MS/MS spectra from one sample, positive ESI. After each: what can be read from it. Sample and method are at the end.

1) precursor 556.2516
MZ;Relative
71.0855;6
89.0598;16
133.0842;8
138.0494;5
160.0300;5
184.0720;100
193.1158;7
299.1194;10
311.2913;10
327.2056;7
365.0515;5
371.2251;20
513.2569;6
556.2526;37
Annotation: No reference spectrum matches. No formula scored well. By mass alone: 89.0598 C4H9O2+, 71.0855 C5H11+. Retention 24.2 min.

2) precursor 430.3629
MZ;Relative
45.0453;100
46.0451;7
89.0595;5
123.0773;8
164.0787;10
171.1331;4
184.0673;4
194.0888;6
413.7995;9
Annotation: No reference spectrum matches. Tentative formulas, best first: C23H48N3O4+, score 0.14. By mass alone: 89.0595 C4H9O2+. Retention 33.8 min.

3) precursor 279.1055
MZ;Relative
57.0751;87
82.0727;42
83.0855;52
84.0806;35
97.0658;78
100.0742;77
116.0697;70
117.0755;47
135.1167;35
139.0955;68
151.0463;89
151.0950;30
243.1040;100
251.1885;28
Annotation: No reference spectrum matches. No formula scored well. By mass alone: 135.1167 C10H15+, 116.0697 C5H10NO2+, 97.0658 C6H9O+, 84.0806 C5H10N+, 83.0855 C6H11+. Retention 30.0 min.

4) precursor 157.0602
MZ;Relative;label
43.0181;20;C2H3O+
58.0651;23;C3H8N+ loss of C3HNO3
58.9491;8;
70.0742;12;
82.0531;56;
83.0609;38;C4H7N2+ loss of C2H2O3
95.0614;11;C5H7N2+ loss of CH2O3
111.0543;100;C5H7N2O+ loss of CH2O2
157.0583;8;
Annotation: Likely O=C(O)C(O)Cc1c[nH]cn1 (C6H8N2O3, [M+H]+). Retention 30.1 min.
Candidates for C6H8N2O3 [M+H]+, with the chance of each: O=C(O)C(O)Cc1c[nH]cn1, p=0.79; none of these, p=0.21

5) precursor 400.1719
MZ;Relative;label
45.0456;5;
60.0800;6;C3H10N+
104.1072;47;C5H14NO+
184.0726;100;C5H15NO4P+
185.0767;4;
382.1593;7;C15H29NO8P+ loss of H2O
400.1726;17;precursor
Annotation: Tentatively the lipid LPC 7:1;O2 (C15H30NO9P, [M+H]+). Retention 25.8 min.

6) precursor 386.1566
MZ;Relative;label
60.0812;4;
86.0965;14;C5H12N+
104.1071;100;C5H14NO+
177.1174;3;
184.0733;83;C5H15NO4P+
368.1524;5;
386.1568;18;precursor
Annotation: Tentatively the lipid LPC 6:1;O2 (C14H28NO9P, [M+H]+). Retention 28.2 min.

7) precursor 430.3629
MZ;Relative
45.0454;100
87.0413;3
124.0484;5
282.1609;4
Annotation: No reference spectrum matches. Tentative formulas, best first: C23H48N3O4+, score 0.20. Retention 24.9 min.

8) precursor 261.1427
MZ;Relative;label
72.0812;20;C4H10N+
84.0443;71;C4H6NO+
86.0962;100;C5H12N+
93.0683;12;
112.0389;6;C5H6NO2+
132.1005;20;
149.0212;5;
152.1083;3;
198.1114;10;C10H16NO3+ loss of CH5NO2
200.0071;14;
216.1169;4;
231.0964;11;C9H15N2O5+ loss of C2H6
244.1178;11;C11H18NO5+ loss of NH3
261.1413;20;precursor
Annotation: Tentatively 2-[[(4S)-4-amino-4-carboxybutanoyl]amino]hexanoic acid, CCCCC(NC(=O)CCC(N)C(=O)O)C(=O)O or a related isomer (C11H20N2O5, [M+H]+). Likely class: Carboxylic acids and derivatives. Retention 33.3 min.
Candidates for C11H20N2O5 [M+H]+, with the chance of each: gamma-Glutamylleucine, CC(C)CC(NC(=O)CCC(N)C(=O)O)C(=O)O, p=0.30; gamma-Glu-Ile, CCC(C)C(NC(=O)CCC(N)C(=O)O)C(=O)O, p=0.15; 2-[[(4S)-4-amino-4-carboxybutanoyl]amino]hexanoic acid, CCCCC(NC(=O)CCC(N)C(=O)O)C(=O)O, p=0.08; none of these, p=0.47

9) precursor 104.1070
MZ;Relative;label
45.0326;15;C2H5O+ loss of C3H9N
55.9328;31;
56.0509;19;
58.0650;44;C3H8N+ dimethyliminium
59.0727;28;
60.0809;100;C3H10N+ protonated trimethylamine
104.1072;68;precursor
Annotation: Likely Choline, C[N+](C)(C)CCO (C5H14NO, [M]+). Likely class: Organonitrogen compounds. Retention 36.0 min.
Candidates for C5H14NO [M]+, with the chance of each: Choline, C[N+](C)(C)CCO, p=0.90; none of these, p=0.10

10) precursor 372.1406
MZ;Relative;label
45.0338;5;C2H5O+
60.0815;9;C3H10N+
86.0959;6;C5H12N+
88.0749;4;
104.1070;97;C5H14NO+
184.0724;100;C5H15NO4P+
185.0766;5;
312.9766;3;
354.1283;16;C13H25NO8P+ loss of H2O
372.1411;23;precursor
Annotation: Likely formula C13H26NO9P ([M+H]+, ion C13H27NO9P+). Retention 31.0 min.

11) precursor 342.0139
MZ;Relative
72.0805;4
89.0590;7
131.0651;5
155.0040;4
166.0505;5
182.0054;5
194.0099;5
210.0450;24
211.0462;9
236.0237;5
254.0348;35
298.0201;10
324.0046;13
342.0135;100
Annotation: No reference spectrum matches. Tentative formulas, best first: C9H13ClN3O7S+, score 0.11. Neutral losses: H2O to 324.0046. By mass alone: 89.0590 C4H9O2+, 72.0805 C4H10N+. Retention 27.6 min.

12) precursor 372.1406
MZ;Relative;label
60.0816;8;C3H10N+
86.0951;5;C5H12N+
104.1072;85;C5H14NO+
105.1020;3;
171.0656;5;C8H11O4+
184.0732;100;C5H15NO4P+
185.0760;7;
189.0685;3;
211.0910;4;
354.1278;9;
372.1410;19;precursor
Annotation: Likely formula C13H26NO9P ([M+H]+, ion C13H27NO9P+). Likely class: Glycerophospholipids. Retention 30.4 min.

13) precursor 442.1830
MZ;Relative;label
59.0610;5;
60.0813;5;C3H10N+
86.0952;5;C5H12N+
104.1073;100;C5H14NO+
132.9863;5;
184.0717;72;C5H15NO4P+
218.9631;5;
259.1182;5;C12H19O6+
323.8128;5;
347.0795;4;
367.8007;7;
368.8021;5;
424.1726;6;C17H31NO9P+ loss of H2O
442.1804;47;precursor
Annotation: Tentative composition C17H33NO10P+. Retention 27.3 min.

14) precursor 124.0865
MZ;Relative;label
41.0394;9;C3H5+ loss of C3H5N3
42.0345;91;C2H4N+ loss of C4H6N2
44.0214;5;
56.0494;10;C3H6N+ loss of C3H4N2
66.0326;8;C4H4N+ loss of C2H6N2
77.0364;6;
78.0418;53;
83.0610;50;C4H7N2+ loss of C2H3N
94.0370;6;
96.0533;20;
106.0647;11;
107.0589;28;
108.0436;9;
124.0862;100;precursor
Annotation: Composition C6H10N3+; not identified further. This scan alone may not settle the call. Retention 24.8 min.

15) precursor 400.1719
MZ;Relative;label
45.0453;6;
86.0970;4;
104.1070;100;C5H14NO+
124.9989;3;
155.0824;3;
179.1037;3;
184.0727;93;C5H15NO4P+
382.1613;5;C15H29NO8P+ loss of H2O
400.1736;20;precursor
Annotation: Tentatively the lipid LPC 7:1;O2 (C15H30NO9P, [M+H]+). Retention 26.3 min.

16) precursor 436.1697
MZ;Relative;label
45.0345;3;
45.0454;4;
86.0956;15;C5H12N+
104.1065;76;C5H14NO+
146.9815;14;C2H5NaO4P+
377.0501;3;
377.0955;100;C13H23NaO9P+ loss of C3H9N
378.1015;4;
436.1695;26;precursor
Annotation: Tentatively the lipid LPC 8:1;O2 (C16H32NO9P, [M+Na]+). Retention 24.8 min.

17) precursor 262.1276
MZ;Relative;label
69.0340;22;C4H5O+
72.0815;91;C4H10N+
84.0804;40;C5H10N+
99.0425;12;
112.0408;18;
132.0777;18;
143.0573;21;
158.9494;19;
168.0997;11;
196.0955;14;C10H14NO3+ loss of CH6O3
198.1089;16;
214.2183;16;
216.1217;100;C10H18NO4+ loss of CH2O2
244.1158;35;
Annotation: Likely formula C11H19NO6 ([M+H]+, ion C11H20NO6+). Likely class: Carboxylic acids and derivatives. This scan alone may not settle the call. Retention 28.0 min.

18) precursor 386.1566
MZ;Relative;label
45.0463;10;
60.0808;6;C3H10N+
83.0847;5;C6H11+
104.1071;78;C5H14NO+
105.0690;5;C8H9+
183.0638;4;C9H11O4+
184.0727;100;C5H15NO4P+
185.0802;9;C9H13O4+
203.0936;5;
386.1545;52;precursor
Annotation: Tentatively the lipid LPC 6:1;O2 (C14H28NO9P, [M+H]+). Retention 28.7 min.

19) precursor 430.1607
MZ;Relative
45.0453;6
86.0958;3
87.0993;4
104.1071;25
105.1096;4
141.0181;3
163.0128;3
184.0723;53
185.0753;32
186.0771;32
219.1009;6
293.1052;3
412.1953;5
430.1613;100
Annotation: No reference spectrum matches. Tentative formulas, best first: C21H24N3O7+, score 0.55. The first would be C21H23N3O7 as [M+H]+. Assuming C21H24N3O7+: peaks explained: 219.1009 C13H15O3+, 186.0771 C8H12NO4+, 185.0753 C4H13N2O6+, 184.0723 C7H10N3O3+, 141.0181 C6H5O4+, 104.1071 C5H14NO+, 86.0958 C5H12N+. Retention 24.3 min.

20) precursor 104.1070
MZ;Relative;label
43.0188;78;C2H3O+ loss of C3H11N
44.0225;61;
44.0500;13;C2H6N+ loss of C3H8O
45.0338;37;C2H5O+ loss of C3H9N
45.0564;6;
45.9866;7;
56.0499;23;C3H6N+ loss of C2H8O
57.0326;7;C3H5O+ loss of C2H9N
58.0366;27;
58.0654;32;C3H8N+ dimethyliminium
60.0818;100;C3H10N+ protonated trimethylamine
61.0106;66;
86.0313;8;
104.1074;32;precursor
Annotation: Likely Choline, C[N+](C)(C)CCO (C5H14NO, [M]+). Retention 24.3 min.
Candidates for C5H14NO [M]+, with the chance of each: Choline, C[N+](C)(C)CCO, p=0.82; none of these, p=0.18

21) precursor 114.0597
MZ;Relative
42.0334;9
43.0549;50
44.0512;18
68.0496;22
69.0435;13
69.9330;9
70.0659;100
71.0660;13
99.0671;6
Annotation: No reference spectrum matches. No formula scored well. Retention 37.0 min.

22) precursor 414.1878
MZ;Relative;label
45.0449;18;
59.0607;3;
86.0961;10;C5H12N+
104.1069;69;C5H14NO+
119.0858;11;C9H11+
125.0004;5;C2H6O4P+
135.0807;3;
166.0611;3;
184.0724;100;C5H15NO4P+
213.1102;5;
231.1182;6;
258.1092;7;C8H21NO6P+
396.1756;13;C16H31NO8P+ loss of H2O
414.1904;23;precursor
Annotation: Tentatively the lipid LPC 8:1;O2 (C16H32NO9P, [M+H]+). Retention 25.0 min.

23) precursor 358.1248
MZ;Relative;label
45.0438;5;
59.0598;9;
60.0794;6;C3H10N+
86.0941;7;
100.0742;6;
104.1070;100;C5H14NO+
109.1004;5;C8H13+
124.9981;11;
184.0731;95;C5H15NO4P+
191.0370;29;
279.0942;5;
340.1121;4;
340.3646;4;
358.1258;32;precursor
Annotation: Tentatively the lipid LPC 4:1;O2 (C12H24NO9P, [M+H]+). This scan alone may not settle the call. Retention 33.5 min.

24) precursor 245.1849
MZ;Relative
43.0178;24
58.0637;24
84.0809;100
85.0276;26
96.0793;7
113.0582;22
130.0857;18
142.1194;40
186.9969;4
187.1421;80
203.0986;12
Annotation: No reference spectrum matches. No formula scored well. By mass alone: 84.0809 C5H10N+, 43.0178 C2H3O+. Retention 34.1 min.

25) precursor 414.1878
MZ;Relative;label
86.0961;6;C5H12N+
104.1069;73;C5H14NO+
105.1096;3;
184.0725;100;C5H15NO4P+
231.1199;3;
396.1786;7;C16H31NO8P+ loss of H2O
414.1866;26;precursor
Annotation: Tentatively the lipid LPC 8:1;O2 (C16H32NO9P, [M+H]+). Retention 24.4 min.

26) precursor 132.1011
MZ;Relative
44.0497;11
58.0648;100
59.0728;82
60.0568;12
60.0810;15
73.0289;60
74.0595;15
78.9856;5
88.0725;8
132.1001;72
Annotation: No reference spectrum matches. Tentative formulas, best first: C6H14NO2+, score 0.62. Assuming C6H14NO2+: peaks explained: 74.0595 C3H8NO+, 73.0289 C3H5O2+, 60.0810 C3H10N+, 58.0648 C3H8N+, 44.0497 C2H6N+. Neutral losses: C3H9N to 73.0289. Retention 24.9 min.

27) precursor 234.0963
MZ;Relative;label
43.0180;54;C2H3O+
56.0501;100;C3H6N+
69.0348;37;
81.0359;44;
88.0772;37;
90.0529;38;
97.0297;41;
97.0660;39;C6H9O+
99.0444;40;C5H7O2+
102.0546;63;C4H8NO2+
112.0380;95;C5H6NO2+
122.0609;32;C7H8NO+
170.0786;79;
216.0825;32;
Annotation: Tentative composition C9H16NO6+. Retention 37.3 min.

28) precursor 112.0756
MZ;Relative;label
42.0338;14;C2H4N+ loss of C4H6O
43.0180;14;C2H3O+ loss of C4H7N
56.0491;24;C3H6N+ loss of C3H4O
58.0632;3;
67.0537;14;C5H7+ loss of CH3NO
70.0653;100;C4H8N+ loss of C2H2O
83.0549;9;
83.9896;18;
84.0806;92;C5H10N+ loss of CO
112.0758;5;precursor
Annotation: Likely formula C6H9NO ([M+H]+, ion C6H10NO+). Retention 30.8 min.
Candidates, with the chance of each: cycloleucine, NC1(C(=O)O)CCCC1 as [M+H-H2O]+, p=0.04; 2-ethyl-1H-pyrrol-3-ol, CCc1[nH]ccc1O as [M+H]+, p=0.03; 3-ethylfuran-2-amine, CCc1ccoc1N as [M+H]+, p=0.03; none of these, p=0.90

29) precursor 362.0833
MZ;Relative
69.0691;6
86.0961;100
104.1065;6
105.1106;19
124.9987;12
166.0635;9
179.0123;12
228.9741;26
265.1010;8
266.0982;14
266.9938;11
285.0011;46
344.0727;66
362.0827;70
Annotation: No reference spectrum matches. Tentative formulas, best first: C15H17NNaO8+, score 0.63; C12H16N3O10+, score 0.22. The first would be C15H17NO8 as [M+Na]+. Assuming C15H17NNaO8+: fragments: 344.0727 C15H15NNaO7+, 166.0635 C10H9NNa+, 86.0961 C5H12N+, 69.0691 C5H9+. Neutral losses: H2O to 344.0727. Retention 35.3 min.

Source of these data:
Source: Homo sapiens
Mass spectrometer: 6545 Q-TOF LC/MS
Study: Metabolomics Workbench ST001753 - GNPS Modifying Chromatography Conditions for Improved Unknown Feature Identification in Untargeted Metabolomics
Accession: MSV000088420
